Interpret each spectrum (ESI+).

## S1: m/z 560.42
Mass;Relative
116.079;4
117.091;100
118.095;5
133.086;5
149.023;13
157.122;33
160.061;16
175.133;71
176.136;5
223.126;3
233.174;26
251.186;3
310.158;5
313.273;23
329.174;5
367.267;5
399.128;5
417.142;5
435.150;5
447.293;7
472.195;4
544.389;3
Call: Fragments with one fitting formula: 117.091 C6H13O2+. No formula scored well. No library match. RT = 32.3 min

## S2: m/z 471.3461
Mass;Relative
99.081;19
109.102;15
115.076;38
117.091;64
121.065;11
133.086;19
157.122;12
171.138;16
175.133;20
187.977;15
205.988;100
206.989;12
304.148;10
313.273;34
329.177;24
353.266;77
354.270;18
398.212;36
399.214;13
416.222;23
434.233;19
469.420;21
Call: Fragments with one fitting formula: 121.065 C8H9O+, 117.091 C6H13O2+, 115.076 C6H11O2+, 109.102 C8H13+, 99.081 C6H11O+. No formula scored well. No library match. RT = 32.3 min

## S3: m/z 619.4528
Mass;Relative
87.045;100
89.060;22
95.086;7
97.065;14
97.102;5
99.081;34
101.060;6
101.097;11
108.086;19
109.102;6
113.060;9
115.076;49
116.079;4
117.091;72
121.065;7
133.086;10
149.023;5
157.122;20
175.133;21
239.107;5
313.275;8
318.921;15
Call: Fragments with one fitting formula: 121.065 C8H9O+, 117.091 C6H13O2+, 115.076 C6H11O2+, 113.060 C6H9O2+, 109.102 C8H13+, 101.097 C6H13O+, 101.060 C5H9O2+, 99.081 C6H11O+, 97.102 C7H13+, 97.065 C6H9O+, 95.086 C7H11+, 89.060 C4H9O2+, 87.045 C4H7O2+. Often a marker: 89.060 (polyethylene glycol unit); isomers are possible. No formula scored well. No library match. RT = 32.3 min

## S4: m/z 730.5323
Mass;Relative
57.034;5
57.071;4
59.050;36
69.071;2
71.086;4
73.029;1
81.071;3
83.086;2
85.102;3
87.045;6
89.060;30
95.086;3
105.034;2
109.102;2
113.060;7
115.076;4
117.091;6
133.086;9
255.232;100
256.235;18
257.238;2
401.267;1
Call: Fragments with one fitting formula: 117.091 C6H13O2+, 113.060 C6H9O2+, 89.060 C4H9O2+, 87.045 C4H7O2+, 59.050 C3H7O+. Often a marker: 89.060 (polyethylene glycol unit); isomers are possible. No formula scored well. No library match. RT = 32.3 min

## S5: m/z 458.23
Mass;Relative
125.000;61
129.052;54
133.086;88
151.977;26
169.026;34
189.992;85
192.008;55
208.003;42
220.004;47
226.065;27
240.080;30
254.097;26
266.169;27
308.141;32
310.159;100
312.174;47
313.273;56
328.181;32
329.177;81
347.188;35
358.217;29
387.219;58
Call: No formula scored well. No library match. RT = 32.3 min

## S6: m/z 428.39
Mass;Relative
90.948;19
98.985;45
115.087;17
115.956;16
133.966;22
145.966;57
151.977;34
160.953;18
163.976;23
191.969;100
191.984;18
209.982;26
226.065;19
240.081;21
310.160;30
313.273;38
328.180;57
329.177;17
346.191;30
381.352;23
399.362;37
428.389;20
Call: Fragments with one fitting formula: 115.087 C5H11N2O+. No formula scored well. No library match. RT = 32.3 min

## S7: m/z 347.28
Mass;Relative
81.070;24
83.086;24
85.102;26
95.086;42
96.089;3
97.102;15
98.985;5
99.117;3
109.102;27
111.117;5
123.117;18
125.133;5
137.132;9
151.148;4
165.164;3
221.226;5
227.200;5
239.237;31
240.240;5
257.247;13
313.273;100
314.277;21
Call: Fragments with one fitting formula: 123.117 C9H15+, 109.102 C8H13+, 97.102 C7H13+, 95.086 C7H11+, 85.102 C6H13+, 83.086 C6H11+, 81.070 C6H9+. No formula scored well. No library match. RT = 32.3 min

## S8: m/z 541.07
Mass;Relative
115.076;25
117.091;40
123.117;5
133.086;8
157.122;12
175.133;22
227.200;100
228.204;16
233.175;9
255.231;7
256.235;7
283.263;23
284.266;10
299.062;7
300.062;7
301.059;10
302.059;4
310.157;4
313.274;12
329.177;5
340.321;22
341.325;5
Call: Fragments with one fitting formula: 123.117 C9H15+, 117.091 C6H13O2+, 115.076 C6H11O2+. No formula scored well. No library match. RT = 32.3 min

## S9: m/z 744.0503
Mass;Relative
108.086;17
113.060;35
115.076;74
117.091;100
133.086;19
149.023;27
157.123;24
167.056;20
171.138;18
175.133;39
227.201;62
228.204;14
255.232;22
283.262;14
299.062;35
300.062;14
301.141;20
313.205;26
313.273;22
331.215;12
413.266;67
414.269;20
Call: Fragments with one fitting formula: 157.123 C9H17O2+, 117.091 C6H13O2+, 115.076 C6H11O2+, 113.060 C6H9O2+. No formula scored well. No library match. RT = 32.3 min

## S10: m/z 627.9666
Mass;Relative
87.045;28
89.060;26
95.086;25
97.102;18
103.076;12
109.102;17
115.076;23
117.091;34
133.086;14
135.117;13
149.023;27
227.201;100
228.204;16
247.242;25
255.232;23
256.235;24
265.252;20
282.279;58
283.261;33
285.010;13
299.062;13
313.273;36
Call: Fragments with one fitting formula: 135.117 C10H15+, 117.091 C6H13O2+, 115.076 C6H11O2+, 109.102 C8H13+, 103.076 C5H11O2+, 97.102 C7H13+, 95.086 C7H11+, 89.060 C4H9O2+, 87.045 C4H7O2+. Often a marker: 89.060 (polyethylene glycol unit); isomers are possible. No formula scored well. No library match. RT = 32.3 min

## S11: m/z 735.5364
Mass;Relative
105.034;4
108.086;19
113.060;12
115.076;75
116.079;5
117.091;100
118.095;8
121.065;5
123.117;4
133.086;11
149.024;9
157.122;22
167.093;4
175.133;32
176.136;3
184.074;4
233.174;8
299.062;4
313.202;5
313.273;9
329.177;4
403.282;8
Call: Fragments with one fitting formula: 121.065 C8H9O+, 117.091 C6H13O2+, 115.076 C6H11O2+, 113.060 C6H9O2+. No formula scored well. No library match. RT = 32.3 min

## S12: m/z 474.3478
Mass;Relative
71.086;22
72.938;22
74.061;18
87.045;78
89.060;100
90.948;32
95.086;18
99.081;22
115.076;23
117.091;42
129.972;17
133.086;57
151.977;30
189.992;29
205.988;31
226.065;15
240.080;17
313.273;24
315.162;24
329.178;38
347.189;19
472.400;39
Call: Fragments with one fitting formula: 117.091 C6H13O2+, 115.076 C6H11O2+, 99.081 C6H11O+, 95.086 C7H11+, 89.060 C4H9O2+, 87.045 C4H7O2+, 74.061 C3H8NO+, 71.086 C5H11+. Often a marker: 89.060 (polyethylene glycol unit); isomers are possible. No formula scored well. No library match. RT = 32.4 min

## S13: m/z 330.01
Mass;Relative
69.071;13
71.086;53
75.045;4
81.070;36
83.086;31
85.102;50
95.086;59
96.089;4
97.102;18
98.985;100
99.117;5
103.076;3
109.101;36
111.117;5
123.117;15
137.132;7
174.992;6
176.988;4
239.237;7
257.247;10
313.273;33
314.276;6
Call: Fragments with one fitting formula: 123.117 C9H15+, 109.101 C8H13+, 97.102 C7H13+, 95.086 C7H11+, 85.102 C6H13+, 83.086 C6H11+, 81.070 C6H9+, 71.086 C5H11+, 69.071 C5H9+. No formula scored well. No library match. RT = 32.4 min

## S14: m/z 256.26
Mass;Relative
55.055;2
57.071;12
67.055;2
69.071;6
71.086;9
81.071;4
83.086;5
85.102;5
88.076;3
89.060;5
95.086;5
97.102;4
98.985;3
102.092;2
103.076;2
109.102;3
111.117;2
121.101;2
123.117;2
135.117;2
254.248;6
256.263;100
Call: No formula scored well. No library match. RT = 32.4 min

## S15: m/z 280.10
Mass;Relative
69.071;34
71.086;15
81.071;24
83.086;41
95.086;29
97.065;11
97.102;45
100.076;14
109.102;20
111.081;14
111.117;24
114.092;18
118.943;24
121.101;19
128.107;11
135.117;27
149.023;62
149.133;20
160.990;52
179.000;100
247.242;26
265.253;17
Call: Fragments with one fitting formula: 128.107 C7H14NO+, 121.101 C9H13+, 114.092 C6H12NO+, 111.117 C8H15+, 111.081 C7H11O+, 109.102 C8H13+, 100.076 C5H10NO+, 97.102 C7H13+, 97.065 C6H9O+, 95.086 C7H11+, 83.086 C6H11+, 81.071 C6H9+, 71.086 C5H11+, 69.071 C5H9+. No formula scored well. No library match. RT = 32.4 min

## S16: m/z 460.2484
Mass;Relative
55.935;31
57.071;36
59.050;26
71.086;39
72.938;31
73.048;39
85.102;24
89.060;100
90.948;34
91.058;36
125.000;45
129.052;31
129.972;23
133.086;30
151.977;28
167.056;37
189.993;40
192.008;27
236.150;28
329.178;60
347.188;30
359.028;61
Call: Fragments with one fitting formula: 89.060 C4H9O2+, 85.102 C6H13+, 71.086 C5H11+, 59.050 C3H7O+. Often a marker: 89.060 (polyethylene glycol unit); isomers are possible. No formula scored well. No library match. RT = 32.4 min

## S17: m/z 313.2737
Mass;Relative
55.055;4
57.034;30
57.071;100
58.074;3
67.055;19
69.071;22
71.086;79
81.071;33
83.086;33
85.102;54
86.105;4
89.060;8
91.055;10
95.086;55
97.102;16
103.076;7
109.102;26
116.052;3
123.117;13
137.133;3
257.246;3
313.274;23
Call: Fragments with one fitting formula: 123.117 C9H15+, 109.102 C8H13+, 103.076 C5H11O2+, 97.102 C7H13+, 95.086 C7H11+, 91.055 C7H7+, 89.060 C4H9O2+, 85.102 C6H13+, 83.086 C6H11+, 81.071 C6H9+, 71.086 C5H11+, 69.071 C5H9+, 67.055 C5H7+. No formula scored well. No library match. RT = 32.4 min

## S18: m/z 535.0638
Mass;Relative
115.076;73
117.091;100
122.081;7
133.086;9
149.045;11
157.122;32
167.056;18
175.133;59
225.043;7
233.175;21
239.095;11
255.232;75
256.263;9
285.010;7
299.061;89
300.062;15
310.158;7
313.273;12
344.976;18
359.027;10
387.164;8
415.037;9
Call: Fragments with one fitting formula: 122.081 C4H12NO3+, 117.091 C6H13O2+, 115.076 C6H11O2+. No formula scored well. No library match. RT = 32.4 min

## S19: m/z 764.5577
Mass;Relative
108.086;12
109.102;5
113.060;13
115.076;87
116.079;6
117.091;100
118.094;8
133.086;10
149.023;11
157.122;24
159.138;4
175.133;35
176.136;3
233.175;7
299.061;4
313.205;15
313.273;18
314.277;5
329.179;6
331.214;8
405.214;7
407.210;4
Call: Fragments with one fitting formula: 117.091 C6H13O2+, 115.076 C6H11O2+, 113.060 C6H9O2+, 109.102 C8H13+. No formula scored well. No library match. RT = 32.4 min

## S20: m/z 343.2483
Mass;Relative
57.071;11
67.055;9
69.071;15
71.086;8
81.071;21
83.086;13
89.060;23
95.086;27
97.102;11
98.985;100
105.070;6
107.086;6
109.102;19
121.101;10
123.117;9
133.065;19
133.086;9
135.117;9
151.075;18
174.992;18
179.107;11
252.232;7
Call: Fragments with one fitting formula: 135.117 C10H15+, 133.065 C9H9O+, 123.117 C9H15+, 121.101 C9H13+, 109.102 C8H13+, 107.086 C8H11+, 105.070 C8H9+, 97.102 C7H13+, 95.086 C7H11+, 89.060 C4H9O2+, 83.086 C6H11+, 81.071 C6H9+, 71.086 C5H11+, 69.071 C5H9+, 67.055 C5H7+. Often a marker: 89.060 (polyethylene glycol unit); isomers are possible. No formula scored well. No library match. RT = 32.4 min

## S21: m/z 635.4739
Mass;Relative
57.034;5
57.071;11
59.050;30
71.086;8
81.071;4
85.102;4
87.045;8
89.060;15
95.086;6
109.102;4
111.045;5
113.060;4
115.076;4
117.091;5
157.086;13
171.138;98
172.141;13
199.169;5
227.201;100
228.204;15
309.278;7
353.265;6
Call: Fragments with one fitting formula: 117.091 C6H13O2+, 111.045 C6H7O2+, 95.086 C7H11+, 89.060 C4H9O2+, 87.045 C4H7O2+, 71.086 C5H11+. Often a marker: 89.060 (polyethylene glycol unit); isomers are possible. No formula scored well. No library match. RT = 32.4 min

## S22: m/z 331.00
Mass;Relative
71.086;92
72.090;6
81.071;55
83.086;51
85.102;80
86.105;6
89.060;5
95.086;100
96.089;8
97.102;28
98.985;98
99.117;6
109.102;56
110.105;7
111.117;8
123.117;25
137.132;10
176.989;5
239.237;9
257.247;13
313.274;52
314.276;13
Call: Fragments with one fitting formula: 123.117 C9H15+, 111.117 C8H15+, 109.102 C8H13+, 99.117 C7H15+, 97.102 C7H13+, 95.086 C7H11+, 85.102 C6H13+, 83.086 C6H11+, 81.071 C6H9+, 71.086 C5H11+. No formula scored well. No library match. RT = 32.4 min

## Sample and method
Source: Theonella swinhoei
Acquired on: Q Exactive
This injection: strain: yellow chemotype; material: whole sponge
Data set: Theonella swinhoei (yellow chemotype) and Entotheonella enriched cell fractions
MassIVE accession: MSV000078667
